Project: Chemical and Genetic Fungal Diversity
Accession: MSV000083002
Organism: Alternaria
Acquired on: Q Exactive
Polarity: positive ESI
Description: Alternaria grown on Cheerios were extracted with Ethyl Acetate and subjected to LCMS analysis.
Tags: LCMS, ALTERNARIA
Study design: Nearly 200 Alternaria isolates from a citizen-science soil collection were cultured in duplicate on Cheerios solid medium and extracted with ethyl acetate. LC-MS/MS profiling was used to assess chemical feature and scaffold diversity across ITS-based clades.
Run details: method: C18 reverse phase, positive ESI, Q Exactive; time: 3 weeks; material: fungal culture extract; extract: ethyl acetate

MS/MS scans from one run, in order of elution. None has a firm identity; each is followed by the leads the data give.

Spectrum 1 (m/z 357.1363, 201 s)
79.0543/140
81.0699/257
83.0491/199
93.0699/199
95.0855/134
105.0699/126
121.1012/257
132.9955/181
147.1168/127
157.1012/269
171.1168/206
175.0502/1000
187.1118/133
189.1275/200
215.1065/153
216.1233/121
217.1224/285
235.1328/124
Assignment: Best ion formula, uncertain: C17H25O6S+.
Peaks: 235.1328 = C14H19O3+ loss of C3H6O3S; 217.1224 = C14H17O2+ loss of C3H8O4S; 215.1065 = C14H15O2+ loss of C3H10O4S; 189.1275 = C13H17O+ loss of C4H8O5S; 187.1118 = C13H15O+ loss of C4H10O5S; 171.1168 = C13H15+ loss of C4H10O6S; 157.1012 = C12H13+; 132.9955 = C4H5O3S+; 105.0699 = C8H9+; 95.0855 = C7H11+; 93.0699 = C7H9+; 83.0491 = C5H7O+; 81.0699 = C6H9+; 79.0543 = C6H7+

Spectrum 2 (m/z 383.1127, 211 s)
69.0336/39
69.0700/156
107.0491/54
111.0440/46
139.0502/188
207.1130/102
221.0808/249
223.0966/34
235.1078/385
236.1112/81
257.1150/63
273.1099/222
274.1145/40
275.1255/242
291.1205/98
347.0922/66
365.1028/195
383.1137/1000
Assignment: Best ion formula, uncertain: C21H19O7+. Another ion of the same compound would help confirm this.

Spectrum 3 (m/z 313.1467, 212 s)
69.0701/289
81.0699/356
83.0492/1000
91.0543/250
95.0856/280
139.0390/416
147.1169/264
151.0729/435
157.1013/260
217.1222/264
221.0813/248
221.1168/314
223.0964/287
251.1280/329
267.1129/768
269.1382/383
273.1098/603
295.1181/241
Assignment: Low-mass fragments fit 157.1013 C12H13+, 139.0390 C7H7O3+, 95.0856 C7H11+, 91.0543 C7H7+, 83.0492 C5H7O+, 81.0699 C6H9+, 69.0701 C5H9+. Commonly read as 91.0543 (benzyl or tropylium), though other structures fit. No formula scored well. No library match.

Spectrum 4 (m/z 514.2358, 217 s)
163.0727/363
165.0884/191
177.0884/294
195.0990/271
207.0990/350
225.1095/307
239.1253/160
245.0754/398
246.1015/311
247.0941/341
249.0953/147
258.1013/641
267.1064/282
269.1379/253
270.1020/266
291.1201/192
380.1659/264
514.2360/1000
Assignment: No formula scored well. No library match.

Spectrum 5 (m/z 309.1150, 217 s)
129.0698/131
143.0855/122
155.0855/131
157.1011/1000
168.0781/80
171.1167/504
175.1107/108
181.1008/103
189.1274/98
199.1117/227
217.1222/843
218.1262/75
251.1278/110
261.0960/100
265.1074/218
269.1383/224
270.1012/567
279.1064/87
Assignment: Low-mass fragments fit 171.1167 C13H15+, 157.1011 C12H13+, 155.0855 C12H11+, 143.0855 C11H11+, 129.0698 C10H9+. No formula scored well. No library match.

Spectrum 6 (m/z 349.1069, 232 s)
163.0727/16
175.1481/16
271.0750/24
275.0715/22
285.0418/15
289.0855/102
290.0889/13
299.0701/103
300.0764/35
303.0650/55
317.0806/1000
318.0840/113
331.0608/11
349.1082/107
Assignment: C21H17O5+; most likely C21H16O5 as [M+H]+. No structure assigned.
Peaks: 349.1082 = precursor; 317.0806 = C20H13O4+ loss of CH4O; 303.0650 = C19H11O4+ loss of C2H6O; 299.0701 = C20H11O3+ loss of CH6O2; 289.0855 = C19H13O3+ loss of C2H4O2

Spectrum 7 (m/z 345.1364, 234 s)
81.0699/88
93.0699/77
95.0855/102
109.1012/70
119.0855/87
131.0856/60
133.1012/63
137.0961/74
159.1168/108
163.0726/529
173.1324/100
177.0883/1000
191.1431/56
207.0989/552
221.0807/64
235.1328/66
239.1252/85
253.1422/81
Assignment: Best ion formula, uncertain: C16H25O6S+. Another ion of the same compound would help confirm this. Much of the strong signal is not assigned to this ion.

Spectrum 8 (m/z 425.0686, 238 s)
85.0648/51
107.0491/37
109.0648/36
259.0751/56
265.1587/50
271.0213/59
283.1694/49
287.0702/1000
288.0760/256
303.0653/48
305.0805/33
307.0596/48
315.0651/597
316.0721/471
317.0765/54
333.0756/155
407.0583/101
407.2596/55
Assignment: Neutral losses: H2O to 407.0583. Low-mass fragments fit 85.0648 C5H9O+. No formula scored well. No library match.

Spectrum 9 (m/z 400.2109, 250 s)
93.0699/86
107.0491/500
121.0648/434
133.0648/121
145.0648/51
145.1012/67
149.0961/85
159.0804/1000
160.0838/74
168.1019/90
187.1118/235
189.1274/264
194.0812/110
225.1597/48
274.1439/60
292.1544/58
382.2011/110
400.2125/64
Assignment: Best ion formula, uncertain: C23H30NO5+.
Peaks: 400.2125 = precursor; 382.2011 = C23H28NO4+ loss of H2O; 292.1544 = C16H22NO4+ loss of C7H8O; 274.1439 = C16H20NO3+ loss of C7H10O2; 194.0812 = C10H12NO3+; 189.1274 = C13H17O+; 187.1118 = C13H15O+; 168.1019 = C9H14NO2+; 159.0804 = C11H11O+; 149.0961 = C10H13O+; 145.1012 = C11H13+; 145.0648 = C10H9O+; 133.0648 = C9H9O+; 121.0648 = C8H9O+; 107.0491 = C7H7O+; 93.0699 = C7H9+

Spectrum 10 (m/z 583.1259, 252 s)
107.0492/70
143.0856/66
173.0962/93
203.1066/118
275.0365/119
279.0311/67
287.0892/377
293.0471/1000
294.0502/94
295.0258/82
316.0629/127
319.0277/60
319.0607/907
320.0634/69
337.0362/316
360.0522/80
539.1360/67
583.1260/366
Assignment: Low-mass fragments fit 143.0856 C11H11+, 107.0492 C7H7O+. No formula scored well. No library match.

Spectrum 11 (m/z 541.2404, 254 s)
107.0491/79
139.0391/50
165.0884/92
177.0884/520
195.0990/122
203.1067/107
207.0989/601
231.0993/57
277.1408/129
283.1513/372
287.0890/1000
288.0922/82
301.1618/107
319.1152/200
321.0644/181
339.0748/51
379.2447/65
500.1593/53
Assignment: Best ion formula, uncertain: C28H38NaO9+.
Peaks: 319.1152 = C15H20NaO6+; 301.1618 = C13H26NaO6+; 287.0890 = C14H16NaO5+; 283.1513 = C13H24NaO5+; 277.1408 = C14H22NaO4+; 231.0993 = C12H16NaO3+; 207.0989 = C10H16NaO3+; 203.1067 = C13H15O2+; 195.0990 = C9H16NaO3+; 177.0884 = C9H14NaO2+; 165.0884 = C8H14NaO2+; 139.0391 = C7H7O3+; 107.0491 = C7H7O+

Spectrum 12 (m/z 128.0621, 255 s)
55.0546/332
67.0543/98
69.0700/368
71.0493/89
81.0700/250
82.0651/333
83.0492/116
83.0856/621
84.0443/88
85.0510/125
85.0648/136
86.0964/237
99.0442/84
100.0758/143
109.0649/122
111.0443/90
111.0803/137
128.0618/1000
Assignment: No formula scored well. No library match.

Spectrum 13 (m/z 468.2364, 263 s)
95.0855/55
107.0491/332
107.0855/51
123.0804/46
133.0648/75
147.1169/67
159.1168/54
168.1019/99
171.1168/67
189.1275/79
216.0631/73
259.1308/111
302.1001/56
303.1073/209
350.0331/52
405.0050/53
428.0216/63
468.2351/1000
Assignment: Low-mass fragments fit 171.1168 C13H15+, 159.1168 C12H15+, 123.0804 C8H11O+, 107.0855 C8H11+, 107.0491 C7H7O+, 95.0855 C7H11+. Tentative formulas, best first: C20H39NO9P+ 0.31. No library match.

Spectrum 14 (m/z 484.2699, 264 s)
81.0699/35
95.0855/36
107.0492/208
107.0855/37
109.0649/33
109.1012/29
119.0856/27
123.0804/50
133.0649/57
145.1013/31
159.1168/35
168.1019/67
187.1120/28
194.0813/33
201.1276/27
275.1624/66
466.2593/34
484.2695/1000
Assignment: Best ion formula, uncertain: C28H38NO6+.
Peaks: 484.2695 = precursor; 466.2593 = C28H36NO5+ loss of H2O; 201.1276 = C14H17O+; 194.0813 = C10H12NO3+; 187.1120 = C13H15O+; 168.1019 = C9H14NO2+; 159.1168 = C12H15+; 145.1013 = C11H13+; 133.0649 = C9H9O+; 123.0804 = C8H11O+; 119.0856 = C9H11+; 109.1012 = C8H13+; 109.0649 = C7H9O+; 107.0855 = C8H11+; 107.0492 = C7H7O+; 95.0855 = C7H11+; 81.0699 = C6H9+

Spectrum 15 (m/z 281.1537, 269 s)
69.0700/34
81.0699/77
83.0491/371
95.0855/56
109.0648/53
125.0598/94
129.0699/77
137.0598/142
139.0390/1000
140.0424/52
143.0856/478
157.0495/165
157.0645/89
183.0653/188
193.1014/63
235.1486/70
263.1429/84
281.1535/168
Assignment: Best ion formula, uncertain: C19H21O2+. Much of the strong signal is not assigned to this ion.

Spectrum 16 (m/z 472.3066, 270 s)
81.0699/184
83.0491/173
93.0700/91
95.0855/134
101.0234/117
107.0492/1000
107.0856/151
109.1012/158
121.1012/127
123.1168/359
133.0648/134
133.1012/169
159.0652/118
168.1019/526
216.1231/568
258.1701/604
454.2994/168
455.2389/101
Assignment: Best ion formula, uncertain: C28H42NO5+.
Peaks: 258.1701 = C13H24NO4+; 216.1231 = C10H18NO4+; 168.1019 = C9H14NO2+; 159.0652 = C7H11O4+; 133.0648 = C9H9O+; 123.1168 = C9H15+; 109.1012 = C8H13+; 107.0856 = C8H11+; 107.0492 = C7H7O+; 101.0234 = C4H5O3+; 95.0855 = C7H11+; 93.0700 = C7H9+; 83.0491 = C5H7O+; 81.0699 = C6H9+

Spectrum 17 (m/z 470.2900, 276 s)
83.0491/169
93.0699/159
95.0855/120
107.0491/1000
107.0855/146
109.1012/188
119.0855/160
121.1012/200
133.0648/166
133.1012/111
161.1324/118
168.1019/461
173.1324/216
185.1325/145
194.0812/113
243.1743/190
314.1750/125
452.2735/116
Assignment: C28H40NO5+; most likely C28H39NO5 as [M+H]+. No structure assigned.
Peaks: 314.1750 = C19H24NO3+ loss of C9H16O2; 243.1743 = C17H23O+; 194.0812 = C10H12NO3+; 185.1325 = C14H17+; 173.1324 = C13H17+; 168.1019 = C9H14NO2+; 161.1324 = C12H17+; 133.0648 = C9H9O+; 119.0855 = C9H11+; 109.1012 = C8H13+; 107.0855 = C8H11+; 107.0491 = C7H7O+; 95.0855 = C7H11+; 93.0699 = C7H9+; 83.0491 = C5H7O+

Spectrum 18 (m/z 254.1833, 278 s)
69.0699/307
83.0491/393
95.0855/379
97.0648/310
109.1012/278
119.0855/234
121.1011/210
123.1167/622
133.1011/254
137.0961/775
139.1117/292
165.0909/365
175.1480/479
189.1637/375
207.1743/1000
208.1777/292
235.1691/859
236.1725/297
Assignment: C15H25O3+; most likely C15H24O3 as [M+H]+. No structure assigned. The selected precursor is its M+1 isotope peak.

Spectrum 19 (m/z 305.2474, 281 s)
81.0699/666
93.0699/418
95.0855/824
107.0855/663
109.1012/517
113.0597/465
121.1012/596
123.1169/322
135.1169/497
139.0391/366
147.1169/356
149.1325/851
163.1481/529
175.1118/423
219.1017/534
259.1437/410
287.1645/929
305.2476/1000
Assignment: Ion formula C20H33O2+; adduct and structure open.
Peaks: 305.2476 = precursor; 175.1118 = C12H15O+ loss of C8H18O; 163.1481 = C12H19+ loss of C8H14O2; 149.1325 = C11H17+ loss of C9H16O2; 123.1169 = C9H15+ loss of C11H18O2; 113.0597 = C6H9O2+ loss of C14H24; 109.1012 = C8H13+ loss of C12H20O2; 107.0855 = C8H11+ loss of C12H22O2; 95.0855 = C7H11+; 93.0699 = C7H9+; 81.0699 = C6H9+

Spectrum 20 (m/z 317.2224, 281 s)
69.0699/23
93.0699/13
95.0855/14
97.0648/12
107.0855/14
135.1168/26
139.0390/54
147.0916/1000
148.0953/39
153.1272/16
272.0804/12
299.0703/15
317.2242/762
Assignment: Low-mass fragments fit 147.0916 C9H11N2+. Tentative formulas, best first: C19H29N2O2+ 0.60. If right, neutral C19H28N2O2, [M+H]+. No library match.

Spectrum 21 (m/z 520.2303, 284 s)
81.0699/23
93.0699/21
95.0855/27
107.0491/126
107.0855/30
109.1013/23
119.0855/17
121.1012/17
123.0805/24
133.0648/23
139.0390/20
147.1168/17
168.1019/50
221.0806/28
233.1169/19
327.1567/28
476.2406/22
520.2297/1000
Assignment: Best ion formula, uncertain: C28H35NNaO7+. Another ion of the same compound would help confirm this.
Peaks: 520.2297 = precursor; 476.2406 = C27H35NNaO5+ loss of CO2; 327.1567 = C18H24NaO4+ loss of C10H11NO3; 233.1169 = C14H17O3+; 221.0806 = C12H13O4+; 168.1019 = C9H14NO2+; 139.0390 = C7H7O3+; 133.0648 = C9H9O+; 123.0805 = C8H11O+; 119.0855 = C9H11+; 109.1013 = C8H13+; 107.0855 = C8H11+; 107.0491 = C7H7O+; 95.0855 = C7H11+; 93.0699 = C7H9+; 81.0699 = C6H9+

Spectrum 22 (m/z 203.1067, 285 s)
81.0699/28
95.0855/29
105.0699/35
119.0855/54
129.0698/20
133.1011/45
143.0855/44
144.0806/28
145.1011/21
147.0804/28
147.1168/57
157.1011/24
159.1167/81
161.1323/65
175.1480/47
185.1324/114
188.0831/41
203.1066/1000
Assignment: Ion formula C13H15O2+; adduct and structure open.
Peaks: 203.1066 = precursor; 188.0831 = C12H12O2+•; 159.1167 = C12H15+ loss of CO2; 157.1011 = C12H13+ loss of CH2O2; 147.0804 = C10H11O+ loss of C3H4O; 145.1011 = C11H13+ loss of C2H2O2; 143.0855 = C11H11+ loss of C2H4O2; 129.0698 = C10H9+ loss of C3H6O2; 119.0855 = C9H11+ loss of C4H4O2; 105.0699 = C8H9+ loss of C5H6O2; 95.0855 = C7H11+ loss of C6H4O2; 81.0699 = C6H9+ loss of C7H6O2

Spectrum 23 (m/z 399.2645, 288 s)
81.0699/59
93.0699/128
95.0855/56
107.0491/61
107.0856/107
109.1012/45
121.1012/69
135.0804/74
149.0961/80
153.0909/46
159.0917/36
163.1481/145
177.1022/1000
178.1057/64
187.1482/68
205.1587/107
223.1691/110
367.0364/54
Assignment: Tentative formulas, best first: C24H35N2O3+ 0.61. If right, neutral C24H34N2O3, [M+H]+. If C24H35N2O3+: fragments: 223.1691 C14H23O2+, 205.1587 C14H21O+, 187.1482 C14H19+, 177.1022 C10H13N2O+, 163.1481 C12H19+, 153.0909 C9H13O2+, 149.0961 C10H13O+, 135.0804 C9H11O+, 109.1012 C8H13+, 107.0856 C8H11+, 107.0491 C7H7O+, 95.0855 C7H11+, 93.0699 C7H9+, 81.0699 C6H9+. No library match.

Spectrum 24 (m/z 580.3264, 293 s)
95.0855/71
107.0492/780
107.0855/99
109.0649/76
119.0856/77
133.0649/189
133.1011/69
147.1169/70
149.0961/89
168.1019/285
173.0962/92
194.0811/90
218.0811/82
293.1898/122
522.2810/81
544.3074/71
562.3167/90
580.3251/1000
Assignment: Neutral losses: H2O to 562.3167. Tentative formulas, best first: C34H46NO7+ 0.72; C27H51NO10P+ 0.24. If C34H46NO7+: fragments: 562.3167 C34H44NO6+, 544.3074 C34H42NO5+, 293.1898 C21H25O+, 218.0811 C12H12NO3+, 194.0811 C10H12NO3+, 173.0962 C12H13O+, 168.1019 C9H14NO2+, 149.0961 C10H13O+, 133.0649 C9H9O+, 119.0856 C9H11+, 109.0649 C7H9O+, 107.0855 C8H11+, 107.0492 C7H7O+, 95.0855 C7H11+. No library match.

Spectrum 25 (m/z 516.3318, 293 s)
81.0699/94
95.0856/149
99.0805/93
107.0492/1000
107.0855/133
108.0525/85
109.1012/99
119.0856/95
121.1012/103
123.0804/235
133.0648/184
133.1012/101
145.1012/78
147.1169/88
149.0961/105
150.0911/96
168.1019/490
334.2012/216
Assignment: C30H46NO6+; most likely C30H45NO6 as [M+H]+. No structure assigned.
Peaks: 334.2012 = C19H28NO4+ loss of C11H18O2; 168.1019 = C9H14NO2+; 150.0911 = C9H12NO+; 149.0961 = C10H13O+; 145.1012 = C11H13+; 133.0648 = C9H9O+; 123.0804 = C8H11O+; 119.0856 = C9H11+; 109.1012 = C8H13+; 107.0855 = C8H11+; 107.0492 = C7H7O+; 99.0805 = C6H11O+; 95.0856 = C7H11+; 81.0699 = C6H9+
